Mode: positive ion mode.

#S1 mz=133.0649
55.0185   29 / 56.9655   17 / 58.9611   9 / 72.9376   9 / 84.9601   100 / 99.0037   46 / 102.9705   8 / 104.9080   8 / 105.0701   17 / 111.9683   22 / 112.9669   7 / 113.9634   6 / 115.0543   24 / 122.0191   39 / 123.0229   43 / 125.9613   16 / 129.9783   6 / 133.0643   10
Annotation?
Losses from the precursor: H2O to 115.0543, CO to 105.0701, C6H6 to 55.0185. Composition C9H9O+; not identified further. Much of the strong signal is not assigned to this ion. Elutes at 0.2 min.

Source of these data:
MS platform: Q Exactive Plus
Extract: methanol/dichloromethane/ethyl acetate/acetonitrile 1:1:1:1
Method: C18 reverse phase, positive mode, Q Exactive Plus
Setting: city: Oklahoma City
Material: backyard soil
State: OK
Title: Universtiy of Oklahoma USA soils 2019
